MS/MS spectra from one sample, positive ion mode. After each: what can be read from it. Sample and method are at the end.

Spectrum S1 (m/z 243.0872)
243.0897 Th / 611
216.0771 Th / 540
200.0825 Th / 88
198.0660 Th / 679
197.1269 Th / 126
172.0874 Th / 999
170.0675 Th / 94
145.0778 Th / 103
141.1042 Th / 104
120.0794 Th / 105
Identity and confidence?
[M+H]+ of C12H10N4O2, probably lumichrome, Cc1cc2nc3[nH]c(=O)[nH]c(=O)c3nc2cc1C. Likely class: Pteridines and derivatives. tR 9.6 min.
Chance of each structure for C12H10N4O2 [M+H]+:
- lumichrome, Cc1cc2nc3[nH]c(=O)[nH]c(=O)c3nc2cc1C 0.87
- not listed 0.13
Peak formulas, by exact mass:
- 145.0778 C9H9N2+ (loss of C3H2N2O2)
- 172.0874 C10H10N3+ (loss of C2HNO2)
- 198.0660 C11H8N3O+ (loss of CH3NO)
- 200.0825 C11H10N3O+ (loss of HNCO)
- 216.0771 C11H10N3O2+ (loss of HCN)
- 243.0897 precursor

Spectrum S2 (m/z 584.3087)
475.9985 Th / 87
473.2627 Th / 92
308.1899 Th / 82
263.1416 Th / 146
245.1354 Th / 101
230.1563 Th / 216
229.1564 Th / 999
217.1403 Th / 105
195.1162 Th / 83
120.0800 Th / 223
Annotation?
Ion C30H42N5O7+, likely [M+H]+ of C30H41N5O7; structure open. This scan alone may not settle the call. tR 9.7 min.
Peak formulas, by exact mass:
- 120.0800 C8H10N+
- 195.1162 C15H15+
- 230.1563 C15H20NO+
- 245.1354 C19H17+
- 473.2627 C26H37N2O6+

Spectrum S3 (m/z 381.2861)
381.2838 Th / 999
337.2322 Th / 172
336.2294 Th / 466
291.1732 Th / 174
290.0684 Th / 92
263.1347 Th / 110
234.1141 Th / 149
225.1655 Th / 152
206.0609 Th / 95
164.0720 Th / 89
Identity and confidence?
Best ion formula, uncertain: C20H37N4O3+. This scan alone may not settle the call. tR 12.8 min.

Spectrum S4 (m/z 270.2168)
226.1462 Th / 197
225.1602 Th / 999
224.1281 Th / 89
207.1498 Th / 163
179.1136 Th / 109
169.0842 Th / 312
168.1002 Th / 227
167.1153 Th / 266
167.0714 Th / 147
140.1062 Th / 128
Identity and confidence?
Ion C14H28N3O2+, likely [M+H]+ of C14H27N3O2; structure open. This scan alone may not settle the call. tR 12.5 min.
Peak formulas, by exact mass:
- 140.1062 C8H14NO+
- 168.1002 C9H14NO2+
- 207.1498 C12H19N2O+ (loss of C2H9NO)
- 225.1602 C12H21N2O2+ (loss of C2H7N)

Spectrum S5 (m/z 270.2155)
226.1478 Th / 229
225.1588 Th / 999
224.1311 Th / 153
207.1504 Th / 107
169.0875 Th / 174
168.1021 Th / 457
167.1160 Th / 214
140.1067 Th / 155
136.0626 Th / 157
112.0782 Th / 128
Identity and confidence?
Best ion formula, uncertain: C14H28N3O2+. tR 13.1 min.
Peak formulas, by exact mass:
- 140.1067 C8H14NO+
- 167.1160 C9H15N2O+
- 168.1021 C9H14NO2+
- 207.1504 C12H19N2O+ (loss of C2H9NO)
- 225.1588 C12H21N2O2+ (loss of C2H7N)

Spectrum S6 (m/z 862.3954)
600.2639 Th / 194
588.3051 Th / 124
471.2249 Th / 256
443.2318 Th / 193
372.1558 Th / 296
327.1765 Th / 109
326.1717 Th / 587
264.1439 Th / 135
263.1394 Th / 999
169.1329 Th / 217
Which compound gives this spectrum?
Ion C43H56N7O12+, likely [M+H]+ of C43H55N7O12; structure open. tR 9.8 min.
Peak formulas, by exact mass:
- 169.1329 C9H17N2O+
- 263.1394 C14H19N2O3+

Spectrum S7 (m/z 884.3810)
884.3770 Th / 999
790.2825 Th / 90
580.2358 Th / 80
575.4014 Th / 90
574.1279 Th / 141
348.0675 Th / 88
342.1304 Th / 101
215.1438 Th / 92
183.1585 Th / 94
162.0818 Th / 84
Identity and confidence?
Ion C43H55N7NaO12+, likely [M+Na]+ of C43H55N7O12; structure open. Another ion of the same compound would help confirm this. tR 9.8 min.
Peak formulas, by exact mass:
- 215.1438 C15H19O+
- 884.3770 precursor

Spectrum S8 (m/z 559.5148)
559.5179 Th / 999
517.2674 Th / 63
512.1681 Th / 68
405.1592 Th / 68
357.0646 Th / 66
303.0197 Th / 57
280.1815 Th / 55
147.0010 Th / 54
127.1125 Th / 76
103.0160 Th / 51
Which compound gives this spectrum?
Best ion formula, uncertain: C34H68N2NaO2+. Another ion of the same compound would help confirm this. tR 12.6 min.

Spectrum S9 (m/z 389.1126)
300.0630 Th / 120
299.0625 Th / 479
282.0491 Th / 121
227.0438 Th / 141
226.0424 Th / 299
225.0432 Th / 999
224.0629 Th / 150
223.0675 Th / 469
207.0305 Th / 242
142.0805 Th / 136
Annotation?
Best ion formula, uncertain: C20H16F3N2O3+. This scan alone may not settle the call. tR 11.3 min.
Chance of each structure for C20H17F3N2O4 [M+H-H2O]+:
- floctafenine, O=C(OCC(O)CO)c1ccccc1Nc1ccnc2c(C(F)(F)F)cccc12 0.14
- not listed 0.86

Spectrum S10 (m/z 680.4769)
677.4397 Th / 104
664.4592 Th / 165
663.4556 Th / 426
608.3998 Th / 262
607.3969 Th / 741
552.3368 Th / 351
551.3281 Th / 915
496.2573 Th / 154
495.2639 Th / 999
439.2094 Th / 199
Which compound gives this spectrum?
[M+NH4]+ of C42H63O4P, probably Tris(2,4-di-tert-butylphenyl)phosphate, CC(C)(C)c1ccc(OP(=O)(Oc2ccc(C(C)(C)C)cc2C(C)(C)C)Oc2ccc(C(C)(C)C)cc2C(C)(C)C)c(C(C)(C)C)c1. tR 12.7 min.
Chance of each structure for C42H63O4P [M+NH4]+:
- Tris(2,4-di-tert-butylphenyl)phosphate, CC(C)(C)c1ccc(OP(=O)(Oc2ccc(C(C)(C)C)cc2C(C)(C)C)Oc2ccc(C(C)(C)C)cc2C(C)(C)C)c(C(C)(C)C)c1 0.71
- not listed 0.29
Peak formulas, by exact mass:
- 495.2639 C30H40O4P+
- 496.2573 C29H39NO4P+
- 551.3281 C34H48O4P+
- 607.3969 C38H56O4P+ (loss of C4H11N)
- 663.4556 C42H64O4P+ (loss of NH3)

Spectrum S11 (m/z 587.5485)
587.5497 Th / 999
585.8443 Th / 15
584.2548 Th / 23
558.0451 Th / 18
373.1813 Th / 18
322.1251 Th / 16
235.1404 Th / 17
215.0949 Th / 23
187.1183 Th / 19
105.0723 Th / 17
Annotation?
The ion is C36H72N2NaO2+. Another ion of the same compound would help confirm this. tR 13.1 min.

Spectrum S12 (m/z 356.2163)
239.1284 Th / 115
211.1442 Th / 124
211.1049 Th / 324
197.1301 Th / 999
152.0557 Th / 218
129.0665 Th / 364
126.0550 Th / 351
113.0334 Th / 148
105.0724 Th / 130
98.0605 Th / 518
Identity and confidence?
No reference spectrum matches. Formula: undetermined. tR 9.6 min.

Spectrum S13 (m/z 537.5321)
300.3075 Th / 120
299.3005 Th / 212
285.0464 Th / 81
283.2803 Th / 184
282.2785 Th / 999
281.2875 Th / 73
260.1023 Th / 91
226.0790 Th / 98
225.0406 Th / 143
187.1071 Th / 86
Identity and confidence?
[M+H]+ of C34H68N2O2; a weak lead is N-[2-(hexadecanoylamino)ethyl]hexadecanamide, CCCCCCCCCCCCCCCC(=O)NCCNC(=O)CCCCCCCCCCCCCCC or something close to it. Likely class: Fatty Acyls. This scan alone may not settle the call. tR 11.4 min.
Chance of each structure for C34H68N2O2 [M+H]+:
- N-[2-(hexadecanoylamino)ethyl]hexadecanamide, CCCCCCCCCCCCCCCC(=O)NCCNC(=O)CCCCCCCCCCCCCCC 0.56
- not listed 0.44
Peak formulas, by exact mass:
- 282.2785 C18H36NO+

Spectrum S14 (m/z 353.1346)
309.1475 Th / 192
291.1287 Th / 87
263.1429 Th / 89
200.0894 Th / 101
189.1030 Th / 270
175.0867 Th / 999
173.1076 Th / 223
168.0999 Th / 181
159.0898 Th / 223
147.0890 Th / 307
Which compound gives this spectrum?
Ion C16H21N2O7+, likely [M+H]+ of C16H20N2O7; structure open. tR 11.6 min.
Chance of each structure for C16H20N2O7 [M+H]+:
- Cc1cc2nc(C(=O)O)c(=O)n(CC(O)C(O)C(O)CO)c2cc1C 0.38
- O=C(O)CCC(=O)OCC1Cc2nc3c(nc2CO1)CC(CO)OC3 (in silico) 0.04
- not listed 0.58
Peak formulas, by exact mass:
- 173.1076 C11H13N2+
- 175.0867 C10H11N2O+
- 189.1030 C11H13N2O+
- 200.0894 C9H14NO4+
- 309.1475 C15H21N2O5+ (loss of CO2)

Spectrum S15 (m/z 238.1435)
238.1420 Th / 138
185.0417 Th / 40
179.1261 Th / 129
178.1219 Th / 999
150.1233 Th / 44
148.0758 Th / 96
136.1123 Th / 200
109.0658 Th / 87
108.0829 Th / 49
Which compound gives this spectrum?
Ion C13H20NO3+, likely [M+H]+ of C13H19NO3; structure open. tR 10.6 min.
Peak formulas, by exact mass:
- 109.0658 C7H9O+
- 136.1123 C9H14N+
- 148.0758 C9H10NO+ (loss of C4H10O2)
- 178.1219 C11H16NO+ (loss of C2H4O2)
- 238.1420 precursor

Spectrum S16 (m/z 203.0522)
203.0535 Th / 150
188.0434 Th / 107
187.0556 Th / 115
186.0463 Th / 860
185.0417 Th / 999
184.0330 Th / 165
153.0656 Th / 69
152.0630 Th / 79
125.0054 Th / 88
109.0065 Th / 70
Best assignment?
[M+H]+ of C12H10OS; best candidate, uncertain: Diphenylsulfoxide, [O-][S+](c1ccccc1)c1ccccc1. This scan alone may not settle the call. tR 10.2 min.
Chance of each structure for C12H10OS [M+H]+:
- Diphenylsulfoxide, [O-][S+](c1ccccc1)c1ccccc1 0.56
- not listed 0.44
Peak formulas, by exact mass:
- 125.0054 C6H5OS+ (loss of C6H6)
- 185.0417 C12H9S+ (loss of H2O)
- 203.0535 precursor

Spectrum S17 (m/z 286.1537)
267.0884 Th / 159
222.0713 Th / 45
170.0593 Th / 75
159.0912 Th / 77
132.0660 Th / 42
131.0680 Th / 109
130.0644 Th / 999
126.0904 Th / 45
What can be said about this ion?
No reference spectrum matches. Tentative formulas, best first: C16H20N3O2+ (59% of fragment height). tR 9.6 min.

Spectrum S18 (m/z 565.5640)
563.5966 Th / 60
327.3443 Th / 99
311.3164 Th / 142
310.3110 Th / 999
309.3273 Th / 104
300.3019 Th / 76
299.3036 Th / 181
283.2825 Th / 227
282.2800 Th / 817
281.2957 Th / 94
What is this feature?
[M+H]+ of C36H72N2O2; a weak lead is N-[2-(hexadecanoylamino)ethyl]octadecanamide, CCCCCCCCCCCCCCCCCC(=O)NCCNC(=O)CCCCCCCCCCCCCCC or something close to it. This scan alone may not settle the call. tR 11.4 min.
Chance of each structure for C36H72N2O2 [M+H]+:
- N-[2-(hexadecanoylamino)ethyl]octadecanamide, CCCCCCCCCCCCCCCCCC(=O)NCCNC(=O)CCCCCCCCCCCCCCC 0.69
- not listed 0.31
Peak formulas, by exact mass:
- 281.2957 C18H37N2+
- 282.2800 C18H36NO+
- 299.3036 C18H39N2O+
- 309.3273 C20H41N2+
- 310.3110 C20H40NO+

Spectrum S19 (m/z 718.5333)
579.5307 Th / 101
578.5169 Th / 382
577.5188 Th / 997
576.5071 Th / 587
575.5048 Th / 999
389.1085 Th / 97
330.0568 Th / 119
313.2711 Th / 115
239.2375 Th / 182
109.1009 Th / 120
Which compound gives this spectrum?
Probably PE 34:2, C39H74NO8P, as [M+H]+. The selected precursor is its M+2 isotope peak. tR 10.6 min.

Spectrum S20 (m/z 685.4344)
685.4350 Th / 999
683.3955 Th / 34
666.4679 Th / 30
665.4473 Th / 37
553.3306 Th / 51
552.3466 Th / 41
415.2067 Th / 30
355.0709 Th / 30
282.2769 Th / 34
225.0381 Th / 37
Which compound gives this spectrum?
Best ion formula, uncertain: C42H63NaO4P+. Another ion of the same compound would help confirm this. tR 12.8 min.

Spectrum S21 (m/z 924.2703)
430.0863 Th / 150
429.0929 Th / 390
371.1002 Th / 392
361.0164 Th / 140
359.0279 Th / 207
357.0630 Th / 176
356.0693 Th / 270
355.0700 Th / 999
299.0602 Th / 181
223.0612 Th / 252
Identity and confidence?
Likely siloxane background ion. This scan alone may not settle the call. tR 11.6 min.

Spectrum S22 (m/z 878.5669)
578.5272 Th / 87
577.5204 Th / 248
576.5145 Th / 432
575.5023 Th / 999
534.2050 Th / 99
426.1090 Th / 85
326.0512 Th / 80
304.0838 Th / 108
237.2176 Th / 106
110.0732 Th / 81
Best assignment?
Best ion formula, uncertain: C45H85NO13P+. This scan alone may not settle the call. tR 11.0 min.
Peak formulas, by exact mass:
- 304.0838 C15H14NO6+
- 575.5023 C37H67O4+
- 577.5204 C37H69O4+
- 578.5272 C33H73NO4P+

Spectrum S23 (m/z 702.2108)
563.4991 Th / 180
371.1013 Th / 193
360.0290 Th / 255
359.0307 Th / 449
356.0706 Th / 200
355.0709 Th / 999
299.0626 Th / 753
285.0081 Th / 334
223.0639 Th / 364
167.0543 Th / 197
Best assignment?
Likely siloxane background ion. tR 12.8 min.

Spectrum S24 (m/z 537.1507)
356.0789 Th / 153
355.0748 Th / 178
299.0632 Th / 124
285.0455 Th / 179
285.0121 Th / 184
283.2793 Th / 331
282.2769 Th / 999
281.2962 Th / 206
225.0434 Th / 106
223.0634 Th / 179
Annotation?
Likely siloxane background ion. This scan alone may not settle the call. tR 12.1 min.

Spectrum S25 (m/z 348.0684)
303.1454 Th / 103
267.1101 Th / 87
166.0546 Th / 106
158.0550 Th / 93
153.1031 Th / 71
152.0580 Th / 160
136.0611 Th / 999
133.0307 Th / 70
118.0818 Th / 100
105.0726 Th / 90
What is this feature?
[M+H]+ of C10H14N5O7P; a weak lead is adenosine 5'-monophosphate, Nc1ncnc2c1ncn2C1OC(COP(=O)(O)O)C(O)C1O or something close to it. tR 9.8 min.
Chance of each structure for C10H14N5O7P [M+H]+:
- 2'-Adenylic acid, Nc1ncnc2c1ncn2C1OC(CO)C(O)C1OP(=O)(O)O 0.30
- adenosine 5'-monophosphate, Nc1ncnc2c1ncn2C1OC(COP(=O)(O)O)C(O)C1O 0.03
- not listed 0.67
Peak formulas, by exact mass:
- 153.1031 C8H13N2O+
- 158.0550 C5H8N3O3+

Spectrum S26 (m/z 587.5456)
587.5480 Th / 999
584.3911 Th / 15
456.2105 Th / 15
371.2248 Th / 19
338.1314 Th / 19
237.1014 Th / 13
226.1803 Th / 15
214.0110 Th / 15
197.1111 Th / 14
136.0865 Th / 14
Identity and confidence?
The ion is C36H72N2NaO2+. Another ion of the same compound would help confirm this. tR 12.3 min.

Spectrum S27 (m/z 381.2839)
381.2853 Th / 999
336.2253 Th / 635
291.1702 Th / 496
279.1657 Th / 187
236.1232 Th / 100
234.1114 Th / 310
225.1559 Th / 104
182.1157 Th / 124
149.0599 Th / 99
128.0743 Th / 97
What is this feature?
Best ion formula, uncertain: C20H37N4O3+. This scan alone may not settle the call. tR 12.2 min.

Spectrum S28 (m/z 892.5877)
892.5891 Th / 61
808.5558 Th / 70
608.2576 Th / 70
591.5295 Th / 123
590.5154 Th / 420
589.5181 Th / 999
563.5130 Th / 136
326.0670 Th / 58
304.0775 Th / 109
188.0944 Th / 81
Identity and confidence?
Best ion formula, uncertain: C46H87NO13P+. This scan alone may not settle the call. tR 11.2 min.
Peak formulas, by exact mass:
- 563.5130 C33H72O4P+
- 589.5181 C38H69O4+
- 590.5154 C37H68NO4+
- 892.5891 precursor

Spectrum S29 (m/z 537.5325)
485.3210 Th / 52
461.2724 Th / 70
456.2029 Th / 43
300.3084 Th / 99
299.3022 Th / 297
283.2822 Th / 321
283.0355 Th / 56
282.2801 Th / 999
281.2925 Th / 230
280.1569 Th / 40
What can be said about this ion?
[M+H]+ of C34H68N2O2; a weak lead is N-[2-(hexadecanoylamino)ethyl]hexadecanamide, CCCCCCCCCCCCCCCC(=O)NCCNC(=O)CCCCCCCCCCCCCCC or something close to it. This scan alone may not settle the call. tR 12.5 min.
Chance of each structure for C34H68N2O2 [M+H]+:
- N-[2-(hexadecanoylamino)ethyl]hexadecanamide, CCCCCCCCCCCCCCCC(=O)NCCNC(=O)CCCCCCCCCCCCCCC 0.70
- not listed 0.30
Peak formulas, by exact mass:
- 281.2925 C18H37N2+
- 282.2801 C18H36NO+
- 299.3022 C18H39N2O+

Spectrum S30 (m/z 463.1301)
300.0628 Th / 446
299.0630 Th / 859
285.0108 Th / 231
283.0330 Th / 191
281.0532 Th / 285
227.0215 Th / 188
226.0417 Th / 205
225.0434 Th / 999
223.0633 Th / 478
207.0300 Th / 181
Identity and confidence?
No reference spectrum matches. Formula: undetermined. tR 11.7 min.

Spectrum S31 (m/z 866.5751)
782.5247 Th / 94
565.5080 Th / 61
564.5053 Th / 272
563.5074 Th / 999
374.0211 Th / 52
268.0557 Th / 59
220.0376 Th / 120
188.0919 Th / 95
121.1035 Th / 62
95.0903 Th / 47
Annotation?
A weak lead: PI 35:2, C44H81O13P, [M+NH4]+. tR 11.1 min.
Peak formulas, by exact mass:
- 188.0919 C8H14NO4+
- 268.0557 C8H15NO7P+
- 563.5074 C36H67O4+

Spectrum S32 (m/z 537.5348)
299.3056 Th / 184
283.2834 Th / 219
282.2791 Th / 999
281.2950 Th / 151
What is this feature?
[M+H]+ of C34H68N2O2; a weak lead is N-[2-(hexadecanoylamino)ethyl]hexadecanamide, CCCCCCCCCCCCCCCC(=O)NCCNC(=O)CCCCCCCCCCCCCCC or something close to it. Likely class: Fatty Acyls. tR 13.1 min.
Chance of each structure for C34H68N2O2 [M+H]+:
- N-[2-(hexadecanoylamino)ethyl]hexadecanamide, CCCCCCCCCCCCCCCC(=O)NCCNC(=O)CCCCCCCCCCCCCCC 0.65
- not listed 0.35
Peak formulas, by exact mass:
- 281.2950 C18H37N2+
- 282.2791 C18H36NO+
- 299.3056 C18H39N2O+

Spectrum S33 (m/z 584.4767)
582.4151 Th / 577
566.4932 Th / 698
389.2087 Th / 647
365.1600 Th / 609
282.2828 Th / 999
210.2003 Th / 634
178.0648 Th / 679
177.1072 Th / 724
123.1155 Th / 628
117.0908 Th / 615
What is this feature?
Best ion formula, uncertain: C30H66NO9+. This scan alone may not settle the call. tR 12.5 min.

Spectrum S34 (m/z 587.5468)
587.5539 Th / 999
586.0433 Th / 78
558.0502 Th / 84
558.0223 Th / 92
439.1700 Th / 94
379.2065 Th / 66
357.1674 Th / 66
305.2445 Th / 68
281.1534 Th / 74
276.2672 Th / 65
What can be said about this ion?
The ion is C36H72N2NaO2+. Another ion of the same compound would help confirm this. tR 11.5 min.

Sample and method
Study organism: Colostethus panamansis
Mass spectrometer: maXis
Extract: ethyl acetate
Setting: dorsal skin
Medium: R2A broth
Data set: 3D molecular cartography of the Panamanian rocket frog Colostethus panamansis (Dendrobatidae)
Keywords: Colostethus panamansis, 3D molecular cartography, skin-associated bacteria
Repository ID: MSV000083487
